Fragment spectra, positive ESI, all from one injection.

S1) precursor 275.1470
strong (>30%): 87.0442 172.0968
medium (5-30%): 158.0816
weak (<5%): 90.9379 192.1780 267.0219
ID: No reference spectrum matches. Formula: undetermined. Elutes at 250 s.

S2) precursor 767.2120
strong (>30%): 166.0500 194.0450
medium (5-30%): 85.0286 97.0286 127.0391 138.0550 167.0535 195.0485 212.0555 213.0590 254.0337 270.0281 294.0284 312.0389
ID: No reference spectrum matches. Formula: undetermined. Small ions: 138.0550 C7H8NO2+, 127.0391 C6H7O3+, 97.0286 C5H5O2+, 85.0286 C4H5O2+. Elutes at 120 s.

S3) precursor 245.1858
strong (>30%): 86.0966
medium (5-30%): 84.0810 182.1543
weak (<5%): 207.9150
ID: Likely formula C12H24N2O3 ([M+H]+, ion C12H25N2O3+). Likely class: Carboxylic acids and derivatives. Elutes at 111 s.
Structure candidates for C12H24N2O3 [M+H]+, most likely first: H-Leu-Ile-OH, CCC(C)C(NC(=O)C(N)CC(C)C)C(=O)O, p=7%; Leucylleucine, CC(C)CC(N)C(=O)NC(CC(C)C)C(=O)O, p=4%; not listed, p=89%
Fragment ions: 84.0810 C5H10N+; 86.0966 C5H12N+; 182.1543 C11H20NO+

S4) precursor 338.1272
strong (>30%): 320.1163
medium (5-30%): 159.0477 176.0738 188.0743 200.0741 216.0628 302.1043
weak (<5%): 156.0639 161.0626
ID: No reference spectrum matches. Candidate ion formulas, none certain: C13H24NO7S+ (88% of fragment height). If right, neutral C13H23NO7S, [M+H]+. If C13H24NO7S+: peaks explained: 320.1163 C13H22NO6S+, 200.0741 C9H14NO2S+, 188.0743 C8H14NO2S+, 176.0738 C7H14NO2S+, 161.0626 C7H13O2S+, 159.0477 C7H11O2S+. Mass differences fit H2O to 320.1163, C6H10O5 to 176.0738. Elutes at 99 s.

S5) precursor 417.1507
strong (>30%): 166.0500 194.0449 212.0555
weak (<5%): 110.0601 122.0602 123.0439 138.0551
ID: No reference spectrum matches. Candidate ion formulas, none certain: C17H25N2O10+ (100% of fragment height). If right, neutral C17H24N2O10, [M+H]+. If C17H25N2O10+: fragments: 212.0555 C9H10NO5+, 194.0449 C9H8NO4+, 166.0500 C8H8NO3+, 138.0551 C7H8NO2+, 110.0601 C6H8NO+. Elutes at 122 s.

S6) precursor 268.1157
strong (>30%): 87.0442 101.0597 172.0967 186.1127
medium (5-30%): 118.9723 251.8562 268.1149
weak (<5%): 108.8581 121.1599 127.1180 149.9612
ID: Best ion formula, uncertain: C11H19NNaO5+. Another ion of the same compound would help confirm this. Elutes at 265 s.
Fragment ions: 87.0442 C4H7O2+; 101.0597 C5H9O2+; 172.0967 C8H14NO3+; 186.1127 C9H16NO3+; 268.1149 precursor

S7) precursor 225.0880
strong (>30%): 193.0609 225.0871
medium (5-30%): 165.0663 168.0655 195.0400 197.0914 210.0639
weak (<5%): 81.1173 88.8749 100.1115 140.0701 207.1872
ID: Probably not a sample metabolite as such: calcium adduct ion, CaC4H17N4O4+. Elutes at 91 s.

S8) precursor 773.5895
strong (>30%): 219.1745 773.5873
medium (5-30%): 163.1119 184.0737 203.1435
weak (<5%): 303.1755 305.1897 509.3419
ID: Best ion formula, uncertain: C54H77O3+. Elutes at 346 s.
Fragment ions: 163.1119 C11H15O+; 203.1435 C14H19O+; 219.1745 C15H23O+; 773.5873 precursor

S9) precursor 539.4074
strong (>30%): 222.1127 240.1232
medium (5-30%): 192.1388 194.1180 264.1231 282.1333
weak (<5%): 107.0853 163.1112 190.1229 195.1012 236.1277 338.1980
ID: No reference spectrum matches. Candidate ion formulas, none certain: C30H55N2O6+ (90% of fragment height). Elutes at 350 s.

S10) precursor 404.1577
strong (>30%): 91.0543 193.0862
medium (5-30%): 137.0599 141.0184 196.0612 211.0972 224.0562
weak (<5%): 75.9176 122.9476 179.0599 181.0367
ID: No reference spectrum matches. Formula: undetermined. Small ions: 141.0184 C6H5O4+, 91.0543 C7H7+. Elutes at 137 s.

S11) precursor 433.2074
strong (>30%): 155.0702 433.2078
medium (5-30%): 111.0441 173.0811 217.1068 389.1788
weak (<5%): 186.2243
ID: Tentatively 1,4,7,14,17,20-hexaoxacyclohexacosane-8,13,21,26-tetrone, O=C1CCCCC(=O)OCCOCCOC(=O)CCCCC(=O)OCCOCCO1 (C20H32O10, [M+H]+). Likely class: Carboxylic acids and derivatives. Elutes at 225 s.
Structure candidates for C20H32O10 [M+H]+, most likely first: 1,4,7,14,17,20-hexaoxacyclohexacosane-8,13,21,26-tetrone, O=C1CCCCC(=O)OCCOCCOC(=O)CCCCC(=O)OCCOCCO1, p=64%; not listed, p=36%
Fragment ions: 111.0441 C6H7O2+; 155.0702 C8H11O3+; 173.0811 C8H13O4+; 217.1068 C10H17O5+; 433.2078 precursor

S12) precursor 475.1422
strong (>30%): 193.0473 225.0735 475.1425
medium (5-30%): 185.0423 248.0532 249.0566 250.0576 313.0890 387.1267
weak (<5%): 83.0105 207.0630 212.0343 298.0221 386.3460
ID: Likely formula C18H28O13 ([M+Na]+, ion C18H28NaO13+). A better scan would help confirm this. Elutes at 126 s.
Fragment ions: 185.0423 C6H10NaO5+; 193.0473 C8H10NaO4+; 207.0630 C9H12NaO4+; 225.0735 C9H14NaO5+; 248.0532 C9H12O8+•; 313.0890 C12H18NaO8+; 387.1267 C15H24NaO10+; 475.1425 precursor

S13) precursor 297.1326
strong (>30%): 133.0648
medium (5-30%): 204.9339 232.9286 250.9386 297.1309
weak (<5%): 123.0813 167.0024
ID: Likely formula C15H20O6 ([M+H]+, ion C15H21O6+). Elutes at 271 s.
Fragment ions: 133.0648 C9H9O+; 297.1309 precursor

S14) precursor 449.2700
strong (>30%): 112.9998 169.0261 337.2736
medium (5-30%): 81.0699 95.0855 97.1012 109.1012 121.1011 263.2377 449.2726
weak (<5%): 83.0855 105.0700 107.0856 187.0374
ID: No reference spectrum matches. Formula: undetermined. Small ions: 121.1011 C9H13+, 109.1012 C8H13+, 97.1012 C7H13+, 95.0855 C7H11+, 81.0699 C6H9+. Elutes at 319 s.

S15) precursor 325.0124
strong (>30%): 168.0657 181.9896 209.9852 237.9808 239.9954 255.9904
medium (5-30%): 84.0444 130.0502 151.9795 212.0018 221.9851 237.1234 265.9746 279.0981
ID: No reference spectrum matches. Formula: undetermined. Small ions: 84.0444 C4H6NO+. Elutes at 130 s.

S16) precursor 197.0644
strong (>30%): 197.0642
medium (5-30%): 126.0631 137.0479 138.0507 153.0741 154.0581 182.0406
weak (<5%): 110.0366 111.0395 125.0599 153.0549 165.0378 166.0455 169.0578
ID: Ion formula C9H10NO4+; adduct and structure open. The selected precursor is its M+1 isotope peak. Elutes at 122 s.

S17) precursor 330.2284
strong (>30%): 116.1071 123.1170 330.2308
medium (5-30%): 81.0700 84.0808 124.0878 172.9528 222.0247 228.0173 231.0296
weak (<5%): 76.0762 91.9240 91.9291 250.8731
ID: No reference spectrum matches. Candidate ion formulas, none certain: C17H32NO5+ (50% of fragment height). Small ions: 123.1170 C9H15+, 116.1071 C6H14NO+, 84.0808 C5H10N+, 81.0700 C6H9+. Elutes at 129 s.

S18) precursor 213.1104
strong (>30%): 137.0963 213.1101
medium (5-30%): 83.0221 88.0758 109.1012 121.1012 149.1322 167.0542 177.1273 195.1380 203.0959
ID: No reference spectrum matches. Formula: undetermined. Small ions: 137.0963 C9H13O+, 121.1012 C9H13+, 109.1012 C8H13+, 88.0758 C4H10NO+. Elutes at 203 s.

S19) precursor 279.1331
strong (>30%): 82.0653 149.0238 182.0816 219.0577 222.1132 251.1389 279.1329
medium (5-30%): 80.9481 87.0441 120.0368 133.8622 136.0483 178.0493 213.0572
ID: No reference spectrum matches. Candidate ion formulas, none certain: C14H19N2O4+ (72% of fragment height). Mass differences fit CO to 251.1389. Small ions: 87.0441 C4H7O2+, 82.0653 C5H8N+. Elutes at 83 s.

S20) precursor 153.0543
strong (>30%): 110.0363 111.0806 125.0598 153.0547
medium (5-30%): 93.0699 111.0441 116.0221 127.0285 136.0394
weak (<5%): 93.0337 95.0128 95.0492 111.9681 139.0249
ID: Likely formula C8H8O3 ([M+H]+, ion C8H9O3+). Elutes at 125 s.
Structure candidates for C8H8O3 [M+H]+, most likely first: Vanillin, COc1cc(C=O)ccc1O, p=9%; 2-Hydroxy-5-methoxybenzaldehyde, COc1ccc(O)c(C=O)c1, p=8%; Ortho-Vanillin, COc1cccc(C=O)c1O, p=5%; 2-hydroxy-4-methoxybenzaldehyde, COc1ccc(C=O)c(O)c1, p=4%; not listed, p=74%
Fragment ions: 110.0363 C6H6O2+•; 111.0441 C6H7O2+; 125.0598 C7H9O2+; 153.0547 precursor

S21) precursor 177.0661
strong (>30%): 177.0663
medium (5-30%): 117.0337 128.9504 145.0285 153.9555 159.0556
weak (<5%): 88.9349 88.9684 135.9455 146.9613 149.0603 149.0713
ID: Likely formula C9H8N2O2 ([M+H]+, ion C9H9N2O2+). Elutes at 134 s.

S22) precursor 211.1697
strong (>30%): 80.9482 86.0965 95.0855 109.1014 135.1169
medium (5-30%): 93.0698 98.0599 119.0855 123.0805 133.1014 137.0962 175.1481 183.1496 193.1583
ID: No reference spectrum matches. Formula: undetermined. Mass differences fit H2O to 193.1583, 2 H2O to 175.1481. Small ions: 137.0962 C9H13O+, 135.1169 C10H15+, 123.0805 C8H11O+, 109.1014 C8H13+, 95.0855 C7H11+, 93.0698 C7H9+. Elutes at 164 s.

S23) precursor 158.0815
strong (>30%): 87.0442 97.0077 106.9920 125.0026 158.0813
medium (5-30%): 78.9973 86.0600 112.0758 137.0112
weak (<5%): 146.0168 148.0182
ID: Best ion formula, uncertain: C7H12NO3+. This spectrum alone may not be enough to confirm it. Some main peaks are unassigned, so the spectrum may be mixed. Elutes at 153 s.

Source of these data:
Organism or sample type: Zea mays
Instrument: Q-Exactive
Preparation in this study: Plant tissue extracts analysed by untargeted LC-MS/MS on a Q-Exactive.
Material: root
Treatment: uninoculated control
Time: time point T4
Study: Corn Time Laps II
Tags: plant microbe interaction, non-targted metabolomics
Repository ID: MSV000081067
